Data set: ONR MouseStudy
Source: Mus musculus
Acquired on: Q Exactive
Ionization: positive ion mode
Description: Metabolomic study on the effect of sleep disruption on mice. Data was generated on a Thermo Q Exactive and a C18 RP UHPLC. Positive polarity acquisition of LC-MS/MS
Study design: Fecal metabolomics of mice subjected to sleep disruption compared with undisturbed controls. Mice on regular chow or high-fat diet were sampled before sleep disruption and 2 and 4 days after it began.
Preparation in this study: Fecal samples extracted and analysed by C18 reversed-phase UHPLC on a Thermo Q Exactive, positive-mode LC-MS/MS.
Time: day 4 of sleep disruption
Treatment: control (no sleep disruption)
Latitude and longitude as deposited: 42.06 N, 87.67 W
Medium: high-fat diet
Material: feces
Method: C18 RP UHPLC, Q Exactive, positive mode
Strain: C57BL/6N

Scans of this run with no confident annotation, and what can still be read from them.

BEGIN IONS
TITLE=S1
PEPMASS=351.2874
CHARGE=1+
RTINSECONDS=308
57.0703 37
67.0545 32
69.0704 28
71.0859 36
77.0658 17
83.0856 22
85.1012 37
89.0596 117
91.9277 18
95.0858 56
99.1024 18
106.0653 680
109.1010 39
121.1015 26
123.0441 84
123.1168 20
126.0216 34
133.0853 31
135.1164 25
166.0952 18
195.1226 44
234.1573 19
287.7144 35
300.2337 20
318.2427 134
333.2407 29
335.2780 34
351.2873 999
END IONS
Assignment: Fragments with one fitting formula: 109.1010 C8H13+, 106.0653 C7H8N+, 95.0858 C7H11+, 89.0596 C4H9O2+, 85.1012 C6H13+, 71.0859 C5H11+, 57.0703 C4H9+. No confident formula. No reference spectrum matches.

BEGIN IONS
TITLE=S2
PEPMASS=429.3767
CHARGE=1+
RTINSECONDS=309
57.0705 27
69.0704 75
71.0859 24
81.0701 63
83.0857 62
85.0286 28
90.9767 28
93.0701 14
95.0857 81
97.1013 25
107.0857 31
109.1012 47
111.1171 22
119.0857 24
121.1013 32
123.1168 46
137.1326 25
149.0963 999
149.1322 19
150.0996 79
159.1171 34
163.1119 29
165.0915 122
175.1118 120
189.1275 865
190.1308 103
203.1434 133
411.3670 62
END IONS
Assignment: Fragments with one fitting formula: 95.0857 C7H11+, 83.0857 C6H11+, 81.0701 C6H9+, 69.0704 C5H9+. Ranked ion formulas (unconfirmed): C26H53O2S+ 0.33. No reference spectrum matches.

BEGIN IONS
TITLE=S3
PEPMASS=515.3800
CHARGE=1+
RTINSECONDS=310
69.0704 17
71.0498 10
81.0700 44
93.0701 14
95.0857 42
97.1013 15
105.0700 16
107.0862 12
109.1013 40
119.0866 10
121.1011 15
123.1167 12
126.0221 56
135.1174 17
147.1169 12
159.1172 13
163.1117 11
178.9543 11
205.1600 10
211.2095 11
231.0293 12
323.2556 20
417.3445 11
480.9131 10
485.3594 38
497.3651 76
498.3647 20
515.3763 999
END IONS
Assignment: Fragments with one fitting formula: 159.1172 C12H15+, 147.1169 C11H15+, 135.1174 C10H15+, 123.1167 C9H15+, 121.1011 C9H13+, 119.0866 C9H11+, 109.1013 C8H13+, 107.0862 C8H11+, 105.0700 C8H9+, 97.1013 C7H13+, 95.0857 C7H11+, 93.0701 C7H9+, 81.0700 C6H9+, 71.0498 C4H7O+, 69.0704 C5H9+. No confident formula. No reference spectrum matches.

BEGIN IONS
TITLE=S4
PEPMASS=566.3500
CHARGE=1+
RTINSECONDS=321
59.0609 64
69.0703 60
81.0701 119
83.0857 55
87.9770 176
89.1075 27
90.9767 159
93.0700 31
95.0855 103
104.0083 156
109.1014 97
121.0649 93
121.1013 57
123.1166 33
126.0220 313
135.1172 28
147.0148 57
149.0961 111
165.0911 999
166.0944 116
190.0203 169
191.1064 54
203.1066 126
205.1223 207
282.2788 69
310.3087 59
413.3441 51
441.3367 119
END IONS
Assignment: Fragments with one fitting formula: 121.1013 C9H13+, 109.1014 C8H13+, 95.0855 C7H11+, 83.0857 C6H11+, 81.0701 C6H9+, 69.0703 C5H9+, 59.0609 C2H7N2+. No confident formula. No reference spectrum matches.

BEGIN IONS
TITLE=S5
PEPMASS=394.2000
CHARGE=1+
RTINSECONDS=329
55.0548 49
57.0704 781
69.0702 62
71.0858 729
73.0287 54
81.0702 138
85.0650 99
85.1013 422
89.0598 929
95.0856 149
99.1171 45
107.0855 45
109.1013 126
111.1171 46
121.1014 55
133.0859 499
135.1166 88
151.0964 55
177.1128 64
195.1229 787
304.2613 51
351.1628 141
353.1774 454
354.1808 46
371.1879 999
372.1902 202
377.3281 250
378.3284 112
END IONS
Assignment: Fragments with one fitting formula: 135.1166 C10H15+, 121.1014 C9H13+, 109.1013 C8H13+, 95.0856 C7H11+, 89.0598 C4H9O2+, 85.1013 C6H13+, 81.0702 C6H9+, 73.0287 C3H5O2+, 71.0858 C5H11+, 69.0702 C5H9+, 57.0704 C4H9+. No confident formula. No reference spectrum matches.

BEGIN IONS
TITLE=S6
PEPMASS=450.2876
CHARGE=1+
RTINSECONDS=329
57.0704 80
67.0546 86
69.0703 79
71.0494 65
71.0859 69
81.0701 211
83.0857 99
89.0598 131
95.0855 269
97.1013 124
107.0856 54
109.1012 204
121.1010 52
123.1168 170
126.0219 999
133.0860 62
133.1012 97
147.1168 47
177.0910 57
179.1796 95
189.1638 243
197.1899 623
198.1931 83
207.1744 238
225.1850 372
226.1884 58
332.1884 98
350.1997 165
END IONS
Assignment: Fragments with one fitting formula: 133.1012 C10H13+, 123.1168 C9H15+, 121.1010 C9H13+, 109.1012 C8H13+, 107.0856 C8H11+, 97.1013 C7H13+, 95.0855 C7H11+, 89.0598 C4H9O2+, 83.0857 C6H11+, 81.0701 C6H9+, 71.0859 C5H11+, 69.0703 C5H9+, 67.0546 C5H7+, 57.0704 C4H9+. Ranked ion formulas (unconfirmed): C22H44NO6S+ 0.41. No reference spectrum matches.

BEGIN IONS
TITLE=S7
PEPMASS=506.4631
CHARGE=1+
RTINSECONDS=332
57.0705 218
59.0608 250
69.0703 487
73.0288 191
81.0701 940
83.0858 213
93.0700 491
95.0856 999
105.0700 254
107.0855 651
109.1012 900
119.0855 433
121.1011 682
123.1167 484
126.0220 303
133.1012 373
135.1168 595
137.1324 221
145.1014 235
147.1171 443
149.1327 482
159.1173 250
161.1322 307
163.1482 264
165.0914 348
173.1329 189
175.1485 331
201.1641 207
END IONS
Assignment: Fragments with one fitting formula: 173.1329 C13H17+, 163.1482 C12H19+, 161.1322 C12H17+, 159.1173 C12H15+, 149.1327 C11H17+, 147.1171 C11H15+, 145.1014 C11H13+, 137.1324 C10H17+, 135.1168 C10H15+, 133.1012 C10H13+, 123.1167 C9H15+, 121.1011 C9H13+, 119.0855 C9H11+, 109.1012 C8H13+, 107.0855 C8H11+, 105.0700 C8H9+, 95.0856 C7H11+, 93.0700 C7H9+, 83.0858 C6H11+, 81.0701 C6H9+, 73.0288 C3H5O2+, 69.0703 C5H9+, 59.0608 C2H7N2+, 57.0705 C4H9+. No confident formula. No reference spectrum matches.

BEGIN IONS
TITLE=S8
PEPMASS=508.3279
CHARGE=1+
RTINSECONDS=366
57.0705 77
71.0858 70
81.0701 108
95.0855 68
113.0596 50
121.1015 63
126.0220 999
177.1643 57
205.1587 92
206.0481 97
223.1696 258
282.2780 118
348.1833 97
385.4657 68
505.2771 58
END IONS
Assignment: Fragments with one fitting formula: 121.1015 C9H13+, 95.0855 C7H11+, 81.0701 C6H9+, 71.0858 C5H11+, 57.0705 C4H9+. No confident formula. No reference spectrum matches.

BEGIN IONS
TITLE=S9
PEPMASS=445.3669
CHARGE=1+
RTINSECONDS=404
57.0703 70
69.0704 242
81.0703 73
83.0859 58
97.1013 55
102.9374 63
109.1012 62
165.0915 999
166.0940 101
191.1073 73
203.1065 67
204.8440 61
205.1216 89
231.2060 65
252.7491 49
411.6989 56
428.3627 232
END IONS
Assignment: Likely formula C29H48O3 ([M+H]+, ion C29H49O3+). Estimated probability 0.84.
Annotated peaks: 57.0703 = C4H9+; 69.0704 = C5H9+; 81.0703 = C6H9+; 83.0859 = C6H11+; 97.1013 = C7H13+; 109.1012 = C8H13+; 165.0915 = C10H13O2+; 191.1073 = C12H15O2+; 203.1065 = C13H15O2+; 205.1216 = C13H17O2+; 428.3627 = C29H48O2+•
Structure candidates for C29H48O3 [M+H]+, most likely first: Cc1c(C)c2c(c(C)c1O)CC(=O)C(C)(CCCC(C)CCCC(C)CCCC(C)C)O2 (0.17); Cc1c(C)c2c(c(C)c1O)CCC(C)(CCCC(C)CCCC(C)CCCC1(C)CO1)O2 (in silico) (0.06); none of these (0.77)

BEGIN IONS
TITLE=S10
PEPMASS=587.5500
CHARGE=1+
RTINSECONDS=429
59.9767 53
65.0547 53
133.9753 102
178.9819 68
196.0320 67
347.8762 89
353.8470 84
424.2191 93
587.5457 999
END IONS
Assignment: The ion is C36H72N2NaO2+. Another ion of the same compound would help confirm this.

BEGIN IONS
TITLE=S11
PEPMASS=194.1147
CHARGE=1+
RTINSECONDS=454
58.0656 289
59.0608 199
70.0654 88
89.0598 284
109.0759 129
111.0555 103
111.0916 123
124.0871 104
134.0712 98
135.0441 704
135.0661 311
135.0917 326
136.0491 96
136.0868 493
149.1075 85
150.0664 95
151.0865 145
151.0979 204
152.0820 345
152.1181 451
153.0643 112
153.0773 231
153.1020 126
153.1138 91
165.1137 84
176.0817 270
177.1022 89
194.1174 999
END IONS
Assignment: Fragments with one fitting formula: 149.1075 C9H13N2+, 135.0917 C8H11N2+, 89.0598 C4H9O2+, 70.0654 C4H8N+, 59.0608 C2H7N2+, 58.0656 C3H8N+. No confident formula. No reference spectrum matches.

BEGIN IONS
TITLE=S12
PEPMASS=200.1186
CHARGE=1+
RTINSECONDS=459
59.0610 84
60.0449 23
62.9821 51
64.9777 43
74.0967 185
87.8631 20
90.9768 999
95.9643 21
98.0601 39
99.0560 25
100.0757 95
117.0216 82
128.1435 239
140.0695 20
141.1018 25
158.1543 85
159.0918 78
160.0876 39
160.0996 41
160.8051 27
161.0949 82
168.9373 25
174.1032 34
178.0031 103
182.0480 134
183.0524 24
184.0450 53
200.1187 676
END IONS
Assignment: Fragments with one fitting formula: 159.0918 C10H11N2+, 74.0967 C4H12N+. No confident formula. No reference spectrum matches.
